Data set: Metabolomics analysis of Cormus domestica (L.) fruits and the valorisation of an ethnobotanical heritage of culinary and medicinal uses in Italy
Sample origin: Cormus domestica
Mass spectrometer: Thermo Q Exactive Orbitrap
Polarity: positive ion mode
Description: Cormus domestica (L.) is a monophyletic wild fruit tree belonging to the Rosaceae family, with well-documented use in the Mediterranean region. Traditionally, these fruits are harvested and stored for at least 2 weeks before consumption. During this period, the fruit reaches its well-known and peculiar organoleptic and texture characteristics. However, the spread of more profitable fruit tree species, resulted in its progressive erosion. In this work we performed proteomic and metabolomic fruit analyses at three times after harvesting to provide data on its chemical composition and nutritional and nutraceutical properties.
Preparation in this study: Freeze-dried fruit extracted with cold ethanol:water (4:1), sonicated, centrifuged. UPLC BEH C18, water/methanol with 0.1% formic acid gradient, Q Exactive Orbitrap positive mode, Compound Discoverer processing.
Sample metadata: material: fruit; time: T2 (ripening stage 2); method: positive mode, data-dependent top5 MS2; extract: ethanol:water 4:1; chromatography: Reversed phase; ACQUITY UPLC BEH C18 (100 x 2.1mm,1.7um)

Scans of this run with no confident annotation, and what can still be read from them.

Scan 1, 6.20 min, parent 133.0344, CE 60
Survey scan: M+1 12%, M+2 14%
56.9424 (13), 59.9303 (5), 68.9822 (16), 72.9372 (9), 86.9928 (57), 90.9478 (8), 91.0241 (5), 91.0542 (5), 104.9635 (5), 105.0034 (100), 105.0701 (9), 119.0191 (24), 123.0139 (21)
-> Reads as magnesium adduct ion (MgC3H9O4+). (p = 0.97)

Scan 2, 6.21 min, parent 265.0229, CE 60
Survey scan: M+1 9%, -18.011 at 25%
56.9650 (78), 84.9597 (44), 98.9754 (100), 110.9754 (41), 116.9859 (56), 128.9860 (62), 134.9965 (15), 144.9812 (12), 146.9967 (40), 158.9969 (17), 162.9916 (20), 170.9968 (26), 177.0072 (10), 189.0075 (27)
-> Reads as calcium adduct ion (CaC7H13O8+). (p = 0.84)

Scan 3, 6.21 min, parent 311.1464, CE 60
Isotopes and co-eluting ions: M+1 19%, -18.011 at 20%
67.0544 (8, C5H7+), 79.0541 (6, C6H7+), 80.0233 (11), 91.0542 (7, C7H7+), 95.0472 (16, C4H8NaO+), 121.0624 (47, C6H10NaO+), 123.0418 (100, C5H8NaO2+), 123.0809 (7, C8H11O+), 137.0574 (39, C6H10NaO2+), 164.0818 (12), 179.0679 (6, C8H12NaO3+), 181.0838 (77, C8H14NaO3+), 237.1098 (20, C11H18NaO4+ (loss of C3H6O2)), 311.1472 (22, C14H24NaO6+ precursor)
-> Likely formula C14H24O6 ([M+Na]+, ion C14H24NaO6+). A better scan would help confirm this. (p = 0.72)

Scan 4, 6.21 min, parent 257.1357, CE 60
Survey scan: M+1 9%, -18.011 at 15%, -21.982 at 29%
67.0542 (3, C5H7+), 69.0699 (2, C5H9+), 71.0490 (3, C4H7O+), 79.0542 (4, C6H7+), 81.0699 (4, C6H9+), 84.9596 (2), 91.0543 (3, C7H7+), 95.0489 (3, C6H7O+), 95.0855 (2, C7H11+), 97.0650 (3, C6H9O+), 123.0805 (3, C8H11O+), 127.0755 (2, C7H11O2+), 210.9935 (2), 257.1362 (100, C11H22NaO5+ precursor)
-> Best ion formula, uncertain: C11H22NaO5+. (p = 0.72)

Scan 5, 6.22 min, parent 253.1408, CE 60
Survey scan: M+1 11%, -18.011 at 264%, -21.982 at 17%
67.0542 (12, C5H7+), 79.0542 (13, C6H7+), 81.0700 (19, C6H9+), 95.0493 (11, C6H7O+), 95.0860 (13, C7H11+), 99.0441 (15, C5H7O2+), 105.0702 (15, C8H9+), 109.0651 (12, C7H9O+), 123.0419 (46, C5H8NaO2+), 123.0808 (13, C8H11O+), 181.0833 (56, C8H14NaO3+ (loss of C4H8O)), 193.1205 (13, C10H18NaO2+ (loss of C2H4O2)), 195.0995 (19, C9H16NaO3+ (loss of C3H6O)), 253.1415 (100, C12H22NaO4+ precursor)
-> Best ion formula, uncertain: C12H22NaO4+. (p = 0.54)

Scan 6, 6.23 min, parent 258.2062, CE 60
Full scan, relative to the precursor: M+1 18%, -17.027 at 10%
55.9086 (52), 58.0653 (100, C3H8N+), 61.0551 (52), 67.0542 (71, C5H7+), 94.9104 (62), 95.0493 (72, C6H7O+), 95.0858 (69, C7H11+), 141.0204 (59)
-> Best ion formula, uncertain: C14H28NO3+. (p = 0.71)

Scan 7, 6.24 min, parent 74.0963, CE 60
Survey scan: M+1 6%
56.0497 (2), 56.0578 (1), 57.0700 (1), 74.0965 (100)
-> The ion is C4H12N+.

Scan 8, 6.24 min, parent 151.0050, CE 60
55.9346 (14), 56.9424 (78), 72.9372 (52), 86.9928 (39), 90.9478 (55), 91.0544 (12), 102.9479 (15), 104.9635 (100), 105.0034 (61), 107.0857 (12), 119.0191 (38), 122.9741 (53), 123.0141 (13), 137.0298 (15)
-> Reads as inorganic or metal-containing ion. (p = 0.80) The spectrum may be mixed.

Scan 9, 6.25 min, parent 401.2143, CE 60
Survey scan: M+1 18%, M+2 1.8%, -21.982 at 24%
73.0286 (1, C3H5O2+), 81.0699 (1, C6H9+), 89.0597 (2, C4H9O2+), 93.0700 (1, C7H9+), 101.0087 (1), 114.0914 (2), 119.0191 (1), 123.0421 (1, C5H8NaO2+), 131.0193 (1), 133.0855 (1, C6H13O3+), 265.1283 (1, C11H21O7+), 329.1580 (2, C14H26NaO7+ (loss of C4H8O)), 355.1605 (2), 401.2152 (100, C18H34NaO8+ precursor)
-> Best ion formula, uncertain: C18H34NaO8+. The call may need more than this one scan. (p = 0.66)

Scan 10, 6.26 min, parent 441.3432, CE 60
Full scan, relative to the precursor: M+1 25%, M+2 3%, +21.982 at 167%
69.0699 (10, C5H9+), 79.0543 (8, C6H7+), 96.0809 (10, C6H10N+), 114.0915 (100, C6H12NO+), 227.1757 (9, C12H23N2O2+), 228.1594 (5, C12H22NO3+), 244.2020 (5, C12H26N3O2+), 340.2598 (4, C18H34N3O3+), 341.2443 (5, C18H33N2O4+)
-> Best ion formula, uncertain: C23H45N4O4+. (p = 0.68)

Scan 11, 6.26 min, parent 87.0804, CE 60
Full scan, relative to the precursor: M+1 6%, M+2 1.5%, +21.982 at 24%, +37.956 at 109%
53.0024 (7), 55.0180 (6), 55.0545 (21, C4H7+ (loss of CH4O)), 57.0336 (5, C3H5O+ (loss of C2H6)), 57.0700 (6, C4H9+ (loss of CH2O)), 59.0493 (11, C3H7O+ (loss of C2H4)), 69.0335 (19), 69.0700 (100, C5H9+ (loss of H2O)), 87.0806 (50, C5H11O+ precursor)
-> Likely formula C5H10O ([M+H]+, ion C5H11O+). A better scan would help confirm this. (p = 0.92).
Chance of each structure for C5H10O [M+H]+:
0.23 Cyclopentanol, OC1CCCC1
0.05 2-Methyltetrahydrofuran, CC1CCCO1
0.04 Isoprenol, C=C(C)CCO
0.03 Tetrahydropyran, C1CCOCC1
0.65 none of these

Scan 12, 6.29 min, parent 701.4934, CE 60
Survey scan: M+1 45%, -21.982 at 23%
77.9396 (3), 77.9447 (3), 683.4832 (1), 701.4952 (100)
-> Best ion formula, uncertain: C36H66N6NaO6+. Another ion of the same compound would help confirm this.

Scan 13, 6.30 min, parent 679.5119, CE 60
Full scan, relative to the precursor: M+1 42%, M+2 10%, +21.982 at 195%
69.0699 (27, C5H9+), 79.0542 (17, C6H7+), 96.0808 (40, C6H10N+), 113.1073 (14, C6H13N2+), 114.0914 (100, C6H12NO+), 209.1649 (18, C12H21N2O+), 228.1595 (5, C12H22NO3+), 322.2491 (10, C18H32N3O2+), 435.3330 (7, C24H43N4O3+), 548.4172 (7, C30H54N5O4+), 661.5011 (19, C36H65N6O5+ (loss of H2O)), 679.5119 (25, C36H67N6O6+ precursor)
-> Likely O=C1CCCCCNC(=O)CCCCCNC(=O)CCCCCNC(=O)CCCCCNC(=O)CCCCCNC(=O)CCCCCN1 (C36H66N6O6, [M+H]+). Class: Lactams. (p = 0.73).
Chance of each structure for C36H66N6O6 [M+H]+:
0.73 O=C1CCCCCNC(=O)CCCCCNC(=O)CCCCCNC(=O)CCCCCNC(=O)CCCCCNC(=O)CCCCCN1
0.27 none of these

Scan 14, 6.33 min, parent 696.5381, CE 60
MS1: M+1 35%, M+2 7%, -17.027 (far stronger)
69.0699 (24, C5H9+), 79.0543 (15, C6H7+), 96.0808 (42, C6H10N+), 113.1074 (14, C6H13N2+), 114.0915 (100, C6H12NO+), 209.1651 (20, C12H21N2O+), 228.1599 (4, C12H22NO3+), 322.2497 (9, C18H32N3O2+), 435.3333 (7, C24H43N4O3+), 548.4186 (10, C30H54N5O4+), 566.4269 (4, C30H56N5O5+), 661.5016 (34, C36H65N6O5+ (loss of H2O + NH3)), 679.5125 (45, C36H67N6O6+ (loss of NH3))
-> Tentatively O=C1CCCCCNC(=O)CCCCCNC(=O)CCCCCNC(=O)CCCCCNC(=O)CCCCCNC(=O)CCCCCN1 (C36H66N6O6, [M+NH4]+). (p = 0.58).
Chance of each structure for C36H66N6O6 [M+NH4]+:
0.58 O=C1CCCCCNC(=O)CCCCCNC(=O)CCCCCNC(=O)CCCCCNC(=O)CCCCCNC(=O)CCCCCN1
0.42 none of these

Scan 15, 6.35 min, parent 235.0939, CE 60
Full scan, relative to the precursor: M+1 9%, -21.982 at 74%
57.0701 (10, C4H9+), 67.0539 (6, C5H7+), 81.0700 (10, C6H9+), 84.9598 (12), 85.0646 (6, C5H9O+), 91.0544 (12, C7H7+), 95.0491 (8, C6H7O+), 95.0854 (9, C7H11+), 98.9757 (9), 99.0443 (9, C5H7O2+), 105.0701 (11, C8H9+), 119.0857 (10, C9H11+), 203.0523 (39), 235.0945 (100, C11H16NaO4+ precursor)
-> Likely formula C11H16O4 ([M+Na]+, ion C11H16NaO4+). A better scan would help confirm this. (p = 0.73)

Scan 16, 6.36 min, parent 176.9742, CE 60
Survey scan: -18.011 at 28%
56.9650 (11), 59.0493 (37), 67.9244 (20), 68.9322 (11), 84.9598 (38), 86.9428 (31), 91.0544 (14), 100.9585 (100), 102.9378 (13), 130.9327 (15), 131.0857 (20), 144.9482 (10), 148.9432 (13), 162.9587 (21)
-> Reads as inorganic or metal-containing ion. (p = 0.80)

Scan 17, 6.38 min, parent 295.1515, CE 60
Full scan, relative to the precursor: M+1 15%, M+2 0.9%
67.0543 (10, C5H7+), 79.0544 (9, C6H7+), 84.9596 (9), 91.0543 (10, C7H7+), 95.0857 (13, C7H11+), 123.0418 (55, C5H8NaO2+), 123.0805 (28, C8H11O+), 137.0964 (13, C9H13O+), 163.0731 (12, C8H12NaO2+), 177.0888 (100, C9H14NaO2+), 221.1156 (12, C11H18NaO3+ (loss of C3H6O2)), 235.1313 (41, C12H20NaO3+ (loss of C2H4O2)), 237.1103 (10, C11H18NaO4+ (loss of C3H6O)), 295.1524 (81, C14H24NaO5+ precursor)
-> Best ion formula, uncertain: C14H24NaO5+. (p = 0.50)

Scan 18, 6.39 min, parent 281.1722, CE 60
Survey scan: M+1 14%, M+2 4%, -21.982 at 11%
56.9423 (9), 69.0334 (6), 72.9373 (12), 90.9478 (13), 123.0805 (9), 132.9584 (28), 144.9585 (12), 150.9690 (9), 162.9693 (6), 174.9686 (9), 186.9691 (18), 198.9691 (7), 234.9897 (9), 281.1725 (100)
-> Likely formula C14H26O4 ([M+Na]+, ion C14H26NaO4+).

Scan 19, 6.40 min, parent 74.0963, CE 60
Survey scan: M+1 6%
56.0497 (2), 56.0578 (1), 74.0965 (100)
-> The ion is C4H12N+. A better scan would help confirm this.

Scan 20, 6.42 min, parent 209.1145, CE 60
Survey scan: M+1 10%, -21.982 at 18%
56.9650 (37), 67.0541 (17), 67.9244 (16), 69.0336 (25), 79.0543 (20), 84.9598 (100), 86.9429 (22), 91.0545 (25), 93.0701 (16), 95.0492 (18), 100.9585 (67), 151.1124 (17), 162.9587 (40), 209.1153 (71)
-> Best ion formula, uncertain: C10H18NaO3+. Much of the strong signal is not assigned to this ion.

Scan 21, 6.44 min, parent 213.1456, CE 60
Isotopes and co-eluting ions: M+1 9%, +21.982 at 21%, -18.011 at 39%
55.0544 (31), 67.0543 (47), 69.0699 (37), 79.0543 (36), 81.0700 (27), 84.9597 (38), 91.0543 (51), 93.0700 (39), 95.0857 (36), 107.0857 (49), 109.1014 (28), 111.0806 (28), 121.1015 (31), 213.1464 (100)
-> No formula scored well. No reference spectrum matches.

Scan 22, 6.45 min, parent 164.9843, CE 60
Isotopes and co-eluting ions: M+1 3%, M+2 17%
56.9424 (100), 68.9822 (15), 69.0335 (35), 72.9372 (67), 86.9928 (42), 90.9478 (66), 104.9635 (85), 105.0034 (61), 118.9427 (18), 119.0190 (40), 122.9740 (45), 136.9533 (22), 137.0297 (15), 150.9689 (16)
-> Losses from the precursor: C2H4 to 136.9533, C2H2O to 122.9740, C2H6O to 118.9427, C2H4O2 to 104.9635. Fragments with one fitting formula: 69.0335 C4H5O+. No formula scored well. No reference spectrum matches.

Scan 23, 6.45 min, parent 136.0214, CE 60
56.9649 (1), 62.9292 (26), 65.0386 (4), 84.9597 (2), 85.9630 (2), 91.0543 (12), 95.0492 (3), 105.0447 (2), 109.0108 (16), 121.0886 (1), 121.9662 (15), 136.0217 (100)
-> Best ion formula, uncertain: C7H6NS+. The spectrum may be mixed.

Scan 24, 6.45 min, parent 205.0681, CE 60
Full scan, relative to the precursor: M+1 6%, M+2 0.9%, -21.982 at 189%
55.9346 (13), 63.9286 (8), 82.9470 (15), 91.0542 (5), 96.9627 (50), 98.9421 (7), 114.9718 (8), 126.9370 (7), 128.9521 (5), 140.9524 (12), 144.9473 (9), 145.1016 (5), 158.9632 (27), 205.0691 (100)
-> Best ion formula, uncertain: C6H14NaO6+. Much of the strong signal is not assigned to this ion.

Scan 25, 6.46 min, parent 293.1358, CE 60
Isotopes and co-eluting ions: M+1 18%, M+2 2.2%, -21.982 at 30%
61.0286 (3, C2H5O2+), 69.0336 (6, C4H5O+), 84.9598 (5), 85.0286 (5, C4H5O2+), 97.0283 (3, C5H5O2+), 123.0422 (3, C5H8NaO2+), 123.0808 (6, C8H11O+), 128.9531 (4), 140.9541 (3), 152.9533 (3), 198.9596 (4), 235.0948 (27, C11H16NaO4+ (loss of C3H6O)), 235.1304 (17, C12H20NaO3+ (loss of C2H2O2)), 293.1370 (100, C14H22NaO5+ precursor)
-> Best ion formula, uncertain: C14H22NaO5+. (p = 0.70)

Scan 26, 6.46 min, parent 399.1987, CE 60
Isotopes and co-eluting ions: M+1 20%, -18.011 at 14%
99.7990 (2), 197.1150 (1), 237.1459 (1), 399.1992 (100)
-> Best ion formula, uncertain: C18H32NaO8+. A better scan would help confirm this.

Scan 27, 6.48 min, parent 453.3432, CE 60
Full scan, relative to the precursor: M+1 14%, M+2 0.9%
69.0699 (20, C5H9+), 79.0543 (12, C6H7+), 96.0808 (23, C6H10N+), 113.1074 (4, C6H13N2+), 114.0915 (100, C6H12NO+), 209.1650 (4, C12H21N2O+), 228.1597 (7, C12H22NO3+), 435.3331 (6, C24H43N4O3+ (loss of H2O))
-> [M+H]+ of C24H44N4O4; a weak lead is O=C1CCCCCNC(=O)CCCCCNC(=O)CCCCCNC(=O)CCCCCN1 or something close to it. Class: Lactams. (p = 0.52).
Chance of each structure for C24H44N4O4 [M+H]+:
0.43 O=C1CCCCCNC(=O)CCCCCNC(=O)CCCCCNC(=O)CCCCCN1
0.57 none of these

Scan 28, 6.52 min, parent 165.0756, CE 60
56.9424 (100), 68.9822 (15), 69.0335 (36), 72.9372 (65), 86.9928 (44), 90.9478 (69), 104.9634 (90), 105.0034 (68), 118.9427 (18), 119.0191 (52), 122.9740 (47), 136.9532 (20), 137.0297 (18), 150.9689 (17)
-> Likely formula C6H12O5 ([M+H]+, ion C6H13O5+). Much of the strong signal is not assigned to this ion. The spectrum may be mixed.

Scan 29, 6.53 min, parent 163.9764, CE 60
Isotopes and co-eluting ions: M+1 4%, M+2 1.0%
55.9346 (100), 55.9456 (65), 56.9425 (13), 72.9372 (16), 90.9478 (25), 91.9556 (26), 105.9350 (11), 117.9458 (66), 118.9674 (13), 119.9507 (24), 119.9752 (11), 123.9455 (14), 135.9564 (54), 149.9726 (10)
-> Reads as inorganic or metal-containing ion. (p = 0.80)
